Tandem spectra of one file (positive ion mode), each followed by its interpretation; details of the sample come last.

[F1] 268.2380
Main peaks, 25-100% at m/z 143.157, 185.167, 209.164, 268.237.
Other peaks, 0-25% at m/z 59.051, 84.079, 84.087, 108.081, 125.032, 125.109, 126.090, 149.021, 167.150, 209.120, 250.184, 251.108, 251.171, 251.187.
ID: Losses from the precursor: C3H9N to 209.164. Small ions: 108.081 C7H10N+. tR 5.1 min.

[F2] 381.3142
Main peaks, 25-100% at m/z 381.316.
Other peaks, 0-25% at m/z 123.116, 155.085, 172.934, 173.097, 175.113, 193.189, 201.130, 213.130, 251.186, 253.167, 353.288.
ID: Best ion formula, uncertain: C27H41O+. This ion alone may not settle the call. tR 5.1 min.

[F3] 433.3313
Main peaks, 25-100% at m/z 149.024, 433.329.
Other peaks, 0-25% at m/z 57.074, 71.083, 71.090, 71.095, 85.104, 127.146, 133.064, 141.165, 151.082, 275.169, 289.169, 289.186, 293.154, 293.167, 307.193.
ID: The ion is C27H45O4+. This scan alone may not settle the call. tR 5.0 min.

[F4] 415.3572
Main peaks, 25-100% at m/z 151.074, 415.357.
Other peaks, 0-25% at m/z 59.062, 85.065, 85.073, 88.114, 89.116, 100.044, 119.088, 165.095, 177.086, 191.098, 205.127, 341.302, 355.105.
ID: The ion is C28H47O2+. This scan alone may not settle the call. tR 5.0 min.

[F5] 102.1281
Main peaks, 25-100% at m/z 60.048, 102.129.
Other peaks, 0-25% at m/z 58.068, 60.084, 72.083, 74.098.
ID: Best ion formula, uncertain: C6H16N+. tR 4.9 min.

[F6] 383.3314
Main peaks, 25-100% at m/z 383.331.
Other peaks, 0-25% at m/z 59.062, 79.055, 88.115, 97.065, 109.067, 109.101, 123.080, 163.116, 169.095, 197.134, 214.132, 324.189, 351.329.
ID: Small ions: 109.101 C8H13+, 79.055 C6H7+. tR 5.1 min.

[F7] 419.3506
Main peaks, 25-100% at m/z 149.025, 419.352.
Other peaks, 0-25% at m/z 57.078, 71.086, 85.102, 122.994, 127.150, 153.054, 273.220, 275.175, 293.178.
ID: Best ion formula, uncertain: C27H47O3+. This spectrum alone may not be enough to confirm it. tR 5.0 min.

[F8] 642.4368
Main peaks, 25-100% at m/z 625.409 [C38H57O7+ loss of NH3], 642.441 [precursor].
Other peaks, 0-25% at m/z 79.053, 105.072, 185.100, 385.292 [C22H41O5+], 505.353 [C30H49O6+], 589.474, 607.510, 625.321, 625.446.
ID: Best ion formula, uncertain: C38H60NO7+. Confidence 0.51. tR 4.9 min.
Chance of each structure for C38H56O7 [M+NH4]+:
CCCCCCCCCCCCCCCC(=O)OCC(O)C1OC(c2ccc(C)cc2)OC2COC(c3ccc(C)cc3)OC21 (in silico) (0.10)
none of these (0.90)

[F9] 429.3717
Main peaks, 25-100% at m/z 165.091 [C10H13O2+], 429.370 [precursor].
Other peaks, 0-25% at m/z 88.114, 89.116, 119.081, 137.098, 161.094, 167.086, 167.093, 175.074, 205.125, 221.171, 237.041, 309.050, 369.124, 411.362 [C29H47O+ loss of H2O].
ID: Best ion formula, uncertain: C29H49O2+. This scan alone may not settle the call. Confidence 0.88. tR 4.8 min.

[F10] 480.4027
Main peaks, 25-100% at m/z 445.366 [C29H49O3+ loss of H2O + NH3].
Other peaks, 0-25% at m/z 95.087, 139.074 [C8H11O2+], 163.150, 181.085, 193.089, 213.133, 289.293, 307.302, 347.295, 417.371 [C28H49O2+ loss of CH5NO2], 427.342, 439.365, 463.377 [C29H51O4+ loss of NH3], 480.401 [precursor].
ID: Ion C29H54NO4+, likely [M+NH4]+ of C29H50O4; structure open. Confidence 0.80. tR 5.0 min.
Chance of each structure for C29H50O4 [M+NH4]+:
Alpha-Tocospiro A, CC(=O)C1(O)C(C)=C(C)C(=O)C12CCC(C)(CCCC(C)CCCC(C)CCCC(C)C)O2 (0.19)
CC1=C(C)C(=O)C2(CCC(C)(O)CCCC(C)CCCC(C)CCCC(C)C)OC2(C)C1=O (0.12)
CC(=O)C12OC(C)(CCCC(C)CCCC(C)CCCC(C)C)CCC1(O)C(=O)C(C)=C2C (0.07)
none of these (0.62)

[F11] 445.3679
Main peaks, 25-100% at m/z 445.367 [precursor].
Other peaks, 0-25% at m/z 83.085 [C6H11+], 85.103, 111.117 [C8H15+], 135.116 [C10H15+], 139.075 [C8H11O2+], 145.102 [C11H13+], 147.121, 149.129, 163.150, 165.096, 193.088, 207.132, 289.289 [C21H37+], 307.298 [C21H39O+], 417.376, 427.357 [C29H47O2+ loss of H2O], 428.360.
ID: Best ion formula, uncertain: C29H49O3+. Confidence 0.75. tR 4.9 min.
Chance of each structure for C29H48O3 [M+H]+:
Cc1c(C)c2c(c(C)c1O)CC(=O)C(C)(CCCC(C)CCCC(C)CCCC(C)C)O2 (0.07)
Cc1c(C)c2c(c(C=O)c1O)CCC(C)(CCCC(C)CCCC(C)CCCC(C)C)O2 (0.06)
Cc1c(C)c2c(c(C)c1O)C(=O)CC(C)(CCCC(C)CCCC(C)CCCC(C)C)O2 (0.04)
none of these (0.83)

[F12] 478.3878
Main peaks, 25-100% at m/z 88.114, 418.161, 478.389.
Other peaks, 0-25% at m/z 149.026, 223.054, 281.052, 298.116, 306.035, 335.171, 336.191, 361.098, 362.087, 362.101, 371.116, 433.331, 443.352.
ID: Best ion formula, uncertain: C29H52NO4+. tR 5.0 min.

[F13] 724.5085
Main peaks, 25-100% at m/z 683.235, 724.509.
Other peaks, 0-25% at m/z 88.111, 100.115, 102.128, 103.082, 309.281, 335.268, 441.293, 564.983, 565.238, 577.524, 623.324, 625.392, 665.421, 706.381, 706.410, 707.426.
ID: Small ions: 102.128 C6H16N+, 88.111 C5H14N+. tR 4.9 min.

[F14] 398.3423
Main peaks, 25-100% at m/z 294.280 [C19H36NO+], 398.340 [precursor].
Other peaks, 0-25% at m/z 83.086, 88.112, 95.086, 115.052, 117.071 [C9H9+], 135.118, 182.189, 212.199, 247.238, 265.255.
ID: Ion C27H44NO+, likely [M+H]+ of C27H43NO; structure open. Confidence 0.72. tR 5.0 min.
Chance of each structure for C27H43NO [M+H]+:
N-[(4-ethenylphenyl)methyl]octadec-9-enamide, C=Cc1ccc(CNC(=O)CCCCCCCC=CCCCCCCCC)cc1 (0.13)
CCCCCCCCC=CCCCCCCCC(=O)NCC=Cc1ccccc1 (in silico) (0.03)
none of these (0.84)

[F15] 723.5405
Main peaks, 25-100% at m/z 664.467 [C36H68NNaO6P+ loss of C3H9N], 723.540 [precursor].
Other peaks, 0-25% at m/z 500.481, 540.474.
ID: A weak lead: SM 34:2;O2, C39H77N2O6P, [M+Na]+. Confidence 0.55. tR 5.2 min.

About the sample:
Sample origin: Homo sapiens
This injection: treatment: vehicle control (untreated); material: white adipose tissue; method: positive ion mode
Project: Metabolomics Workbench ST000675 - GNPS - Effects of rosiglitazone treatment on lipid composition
